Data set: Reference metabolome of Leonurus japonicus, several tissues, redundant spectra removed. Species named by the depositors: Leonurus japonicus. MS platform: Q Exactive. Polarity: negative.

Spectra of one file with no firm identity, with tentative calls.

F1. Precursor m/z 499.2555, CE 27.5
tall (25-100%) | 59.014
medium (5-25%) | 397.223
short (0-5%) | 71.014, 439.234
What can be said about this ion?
Tentative formulas, best first: C25H39O10-, score 0.89. Top candidate: [M-H]- of C25H40O10. Under C25H39O10-: main product ions: 397.223 C21H33O7-, 59.014 C2H3O2-.

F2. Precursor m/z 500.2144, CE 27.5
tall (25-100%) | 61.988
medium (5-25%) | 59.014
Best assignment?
Fragments with one fitting formula: 59.014 C2H3O2-. Tentative formulas, best first: C23H34NO11-, score 0.90.

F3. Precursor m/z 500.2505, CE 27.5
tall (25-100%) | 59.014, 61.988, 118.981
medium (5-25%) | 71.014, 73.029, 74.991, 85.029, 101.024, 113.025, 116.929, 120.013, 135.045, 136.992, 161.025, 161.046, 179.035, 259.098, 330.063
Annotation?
Fragments with one fitting formula: 161.046 C6H9O5-, 113.025 C5H5O3-, 101.024 C4H5O3-, 85.029 C4H5O2-, 73.029 C3H5O2-, 71.014 C3H3O2-, 59.014 C2H3O2-. Often a marker: 113.025 (hexuronic acid or hexose fragment); isomers are possible. Tentative formulas, best first: C25H42NO5S2-, score 0.08.

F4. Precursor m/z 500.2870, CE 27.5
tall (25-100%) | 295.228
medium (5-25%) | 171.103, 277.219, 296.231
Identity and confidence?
Tentative formulas, best first: C25H42NO9-, score 0.85. Under C25H42NO9-: peaks explained: 295.228 C18H31O3-, 277.219 C18H29O2-, 171.103 C9H15O3-.

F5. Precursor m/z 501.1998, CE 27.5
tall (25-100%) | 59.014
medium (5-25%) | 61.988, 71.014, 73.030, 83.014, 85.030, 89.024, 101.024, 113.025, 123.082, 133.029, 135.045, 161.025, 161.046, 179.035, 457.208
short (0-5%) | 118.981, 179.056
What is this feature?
Fragments with one fitting formula: 161.046 C6H9O5-, 123.082 C8H11O-, 113.025 C5H5O3-, 101.024 C4H5O3-, 89.024 C3H5O3-, 85.030 C4H5O2-, 83.014 C4H3O2-, 73.030 C3H5O2-, 71.014 C3H3O2-, 59.014 C2H3O2-.

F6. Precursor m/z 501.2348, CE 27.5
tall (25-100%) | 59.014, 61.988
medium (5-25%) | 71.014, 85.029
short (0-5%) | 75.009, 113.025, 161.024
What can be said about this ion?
Best ion formula, uncertain: C24H37O11-. Much of the strong signal is not assigned to this ion.

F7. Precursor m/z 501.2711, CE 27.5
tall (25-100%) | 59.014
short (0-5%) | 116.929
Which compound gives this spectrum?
Fragments with one fitting formula: 59.014 C2H3O2-. Tentative formulas, best first: C25H41O10-, score 0.74.

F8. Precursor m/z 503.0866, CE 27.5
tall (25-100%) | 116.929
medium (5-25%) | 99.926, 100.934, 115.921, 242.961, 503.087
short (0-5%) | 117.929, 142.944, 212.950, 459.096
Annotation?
Likely inorganic or metal-containing ion.

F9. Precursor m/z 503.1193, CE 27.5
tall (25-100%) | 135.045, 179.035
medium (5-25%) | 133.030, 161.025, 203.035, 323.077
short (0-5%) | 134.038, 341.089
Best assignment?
[M-H]- of C24H24O12; a weak lead is O=C(C=Cc1ccc(O)c(O)c1)OC1OC(CO)C(O)C(O)C1OC(=O)C=Cc1ccc(O)c(O)c1 or something close to it.
Chance of each structure for C24H24O12 [M-H]-: O=C(C=Cc1ccc(O)c(O)c1)OC1OC(CO)C(O)C(O)C1OC(=O)C=Cc1ccc(O)c(O)c1 6% | O=C(C=Cc1ccc(O)c(O)c1)OC1OC(CO)C(O)C(OC(=O)C=Cc2ccc(O)c(O)c2)C1O 4% | not listed 90%
Peak assignments: 323.077 C15H15O8- (loss of C9H8O4) | 203.035 C11H7O4- | 179.035 C9H7O4- | 161.025 C9H5O3- | 135.045 C8H7O2- | 133.030 C8H5O2-

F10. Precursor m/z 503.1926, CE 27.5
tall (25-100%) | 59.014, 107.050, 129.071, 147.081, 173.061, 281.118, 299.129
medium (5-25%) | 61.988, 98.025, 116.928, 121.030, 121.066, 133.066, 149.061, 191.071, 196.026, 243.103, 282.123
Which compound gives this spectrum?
Best ion formula, uncertain: C26H31O10-.
Peak assignments: 299.129 C18H19O4- | 281.118 C18H17O3- | 243.103 C15H15O3- | 191.071 C11H11O3- | 173.061 C11H9O2- | 149.061 C9H9O2- | 147.081 C10H11O- | 133.066 C9H9O- | 129.071 C10H9- | 121.066 C8H9O- | 121.030 C7H5O2- | 107.050 C7H7O- | 59.014 C2H3O2-

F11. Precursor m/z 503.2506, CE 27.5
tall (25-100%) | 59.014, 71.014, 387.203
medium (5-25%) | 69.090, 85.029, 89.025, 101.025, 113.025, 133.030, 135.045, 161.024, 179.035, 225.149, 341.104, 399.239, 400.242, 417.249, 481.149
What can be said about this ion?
Best ion formula, uncertain: C24H39O11-.
Peak assignments: 417.249 C21H37O8- (loss of C3H2O3) | 399.239 C21H35O7- (loss of C3H4O4) | 387.203 C19H31O8- (loss of C5H8O3) | 225.149 C13H21O3- | 179.035 C9H7O4- | 161.024 C9H5O3- | 135.045 C8H7O2- | 133.030 C8H5O2- | 113.025 C5H5O3- | 101.025 C4H5O3- | 89.025 C3H5O3- | 85.029 C4H5O2- | 71.014 C3H3O2- | 59.014 C2H3O2-

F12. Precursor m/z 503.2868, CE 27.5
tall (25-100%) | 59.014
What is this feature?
Best ion formula, uncertain: C25H43O10-.
Peak assignments: 59.014 C2H3O2-

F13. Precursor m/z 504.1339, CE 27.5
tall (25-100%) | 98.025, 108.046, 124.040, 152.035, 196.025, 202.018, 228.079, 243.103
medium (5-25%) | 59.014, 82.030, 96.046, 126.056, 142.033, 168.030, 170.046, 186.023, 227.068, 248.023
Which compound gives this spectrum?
Fragments with one fitting formula: 126.056 C6H8NO2-, 124.040 C6H6NO2-, 108.046 C6H6NO-, 98.025 C4H4NO2-, 96.046 C5H6NO-, 82.030 C4H4NO-, 59.014 C2H3O2-. Tentative formulas, best first: C24H26NO9S-, score 0.49.

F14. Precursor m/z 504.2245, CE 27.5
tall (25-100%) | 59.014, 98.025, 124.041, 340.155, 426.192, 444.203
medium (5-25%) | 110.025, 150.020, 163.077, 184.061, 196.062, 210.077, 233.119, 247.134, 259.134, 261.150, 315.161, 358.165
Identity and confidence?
Best ion formula, uncertain: C26H34NO9-.
Peak assignments: 444.203 C24H30NO7- (loss of C2H4O2) | 426.192 C24H28NO6- (loss of C2H6O3) | 340.155 C20H22NO4- (loss of C6H12O5) | 315.161 C19H23O4- (loss of C7H11NO5) | 261.150 C16H21O3- | 259.134 C16H19O3- | 247.134 C15H19O3- | 233.119 C14H17O3- | 210.077 C10H12NO4- | 196.062 C9H10NO4- | 184.061 C8H10NO4- | 163.077 C10H11O2- | 150.020 C7H4NO3- | 124.041 C6H6NO2- | 110.025 C5H4NO2- | 98.025 C4H4NO2- | 59.014 C2H3O2-

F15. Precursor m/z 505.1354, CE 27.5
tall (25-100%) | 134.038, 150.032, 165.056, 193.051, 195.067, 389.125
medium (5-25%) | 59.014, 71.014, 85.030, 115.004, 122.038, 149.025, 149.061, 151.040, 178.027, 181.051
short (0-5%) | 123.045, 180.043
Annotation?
Tentatively Feruloylmalate(4-O-8)Coniferyl alcohol-2, COc1cc(C(O)C(CO)Oc2ccc(C=CC(=O)OC(CC(=O)O)C(=O)O)cc2OC)ccc1O (C24H26O12, [M-H]-).
Chance of each structure for C24H26O12 [M-H]-: Feruloylmalate(4-O-8)Coniferyl alcohol-2, COc1cc(C(O)C(CO)Oc2ccc(C=CC(=O)OC(CC(=O)O)C(=O)O)cc2OC)ccc1O 64% | not listed 36%
Peak assignments: 389.125 C20H21O8- (loss of C4H4O4) | 195.067 C10H11O4- | 193.051 C10H9O4- | 181.051 C9H9O4- | 178.027 C9H6O4-• | 165.056 C9H9O3- | 151.040 C8H7O3- | 150.032 C8H6O3-• | 149.061 C9H9O2- | 149.025 C8H5O3- | 134.038 C8H6O2-• | 123.045 C7H7O2- | 115.004 C4H3O4- | 85.030 C4H5O2- | 71.014 C3H3O2- | 59.014 C2H3O2-

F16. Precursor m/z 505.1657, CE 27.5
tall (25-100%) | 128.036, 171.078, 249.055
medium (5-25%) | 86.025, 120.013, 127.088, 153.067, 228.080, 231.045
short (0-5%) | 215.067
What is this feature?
Fragments with one fitting formula: 171.078 C7H11N2O3-, 153.067 C7H9N2O2-, 128.036 C5H6NO3-, 127.088 C6H11N2O-, 86.025 C3H4NO2-. Tentative formulas, best first: C24H29N2O8S-, score 0.26.

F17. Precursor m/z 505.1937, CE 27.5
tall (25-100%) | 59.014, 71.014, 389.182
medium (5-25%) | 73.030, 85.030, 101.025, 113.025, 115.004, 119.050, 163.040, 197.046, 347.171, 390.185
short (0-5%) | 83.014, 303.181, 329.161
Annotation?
Tentative formulas, best first: C22H33O13-, score 0.78; C23H29N4O9-, score 0.16. Under C22H33O13-: peaks explained: 389.182 C18H29O9-, 347.171 C16H27O8-, 303.181 C15H27O6-, 197.046 C9H9O5-, 163.040 C9H7O3-, 119.050 C8H7O-, 115.004 C4H3O4-, 113.025 C5H5O3-, 101.025 C4H5O3-, 85.030 C4H5O2-, 73.030 C3H5O2-, 71.014 C3H3O2-, 59.014 C2H3O2-.

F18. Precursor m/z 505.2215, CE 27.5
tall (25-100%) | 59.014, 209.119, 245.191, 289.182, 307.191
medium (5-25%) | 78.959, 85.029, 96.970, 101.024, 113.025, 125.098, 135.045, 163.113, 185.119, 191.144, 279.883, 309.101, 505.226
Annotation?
Fragments with one fitting formula: 163.113 C11H15O-, 125.098 C8H13O-, 113.025 C5H5O3-, 101.024 C4H5O3-, 85.029 C4H5O2-, 59.014 C2H3O2-.

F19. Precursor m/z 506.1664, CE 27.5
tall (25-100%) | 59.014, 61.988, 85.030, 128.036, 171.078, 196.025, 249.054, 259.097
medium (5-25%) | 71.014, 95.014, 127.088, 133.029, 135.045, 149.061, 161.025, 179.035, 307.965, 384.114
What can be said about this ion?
Fragments with one fitting formula: 171.078 C7H11N2O3-, 128.036 C5H6NO3-, 127.088 C6H11N2O-, 95.014 C5H3O2-, 85.030 C4H5O2-, 71.014 C3H3O2-, 59.014 C2H3O2-.

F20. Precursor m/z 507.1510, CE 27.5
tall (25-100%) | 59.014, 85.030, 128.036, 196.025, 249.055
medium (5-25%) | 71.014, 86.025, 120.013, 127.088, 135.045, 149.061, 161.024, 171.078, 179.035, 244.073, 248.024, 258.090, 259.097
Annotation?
Fragments with one fitting formula: 171.078 C7H11N2O3-, 128.036 C5H6NO3-, 127.088 C6H11N2O-, 86.025 C3H4NO2-, 85.030 C4H5O2-, 71.014 C3H3O2-, 59.014 C2H3O2-. Tentative formulas, best first: C16H31N2O14S-, score 0.27.

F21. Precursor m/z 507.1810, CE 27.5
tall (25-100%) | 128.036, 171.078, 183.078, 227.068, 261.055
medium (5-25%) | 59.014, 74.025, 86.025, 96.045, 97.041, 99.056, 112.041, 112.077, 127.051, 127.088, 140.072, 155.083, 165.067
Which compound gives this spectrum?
Likely metal adduct ion.

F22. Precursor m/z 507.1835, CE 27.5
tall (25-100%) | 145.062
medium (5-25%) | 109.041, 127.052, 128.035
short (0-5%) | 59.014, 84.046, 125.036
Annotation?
Tentative formulas, best first: C20H31N2O13-, score 0.89. Under C20H31N2O13-: peaks explained: 145.062 C5H9N2O3-, 128.035 C5H6NO3-, 127.052 C5H7N2O2-, 109.041 C5H5N2O-.

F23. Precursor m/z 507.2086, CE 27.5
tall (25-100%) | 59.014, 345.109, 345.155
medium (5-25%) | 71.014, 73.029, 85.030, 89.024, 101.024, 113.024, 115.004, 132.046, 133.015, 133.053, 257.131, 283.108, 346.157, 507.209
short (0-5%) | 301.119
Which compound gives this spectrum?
Precursor loses C6H10O5 to 345.155. Fragments with one fitting formula: 115.004 C4H3O4-, 113.024 C5H5O3-, 101.024 C4H5O3-, 89.024 C3H5O3-, 85.030 C4H5O2-, 73.029 C3H5O2-, 71.014 C3H3O2-, 59.014 C2H3O2-. Often a marker: 113.024 (hexuronic acid or hexose fragment); isomers are possible.

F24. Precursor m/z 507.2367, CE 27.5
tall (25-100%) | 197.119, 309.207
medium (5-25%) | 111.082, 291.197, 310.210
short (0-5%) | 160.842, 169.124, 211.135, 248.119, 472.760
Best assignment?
Fragments with one fitting formula: 111.082 C7H11O-.

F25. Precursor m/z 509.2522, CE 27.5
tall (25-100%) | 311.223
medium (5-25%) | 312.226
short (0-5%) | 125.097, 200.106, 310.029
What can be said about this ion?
C24H42ClO9-; most likely C24H42O9 as [M+Cl]-. No structure assigned.
Peak assignments: 311.223 C18H31O4- (loss of C6H11ClO5)
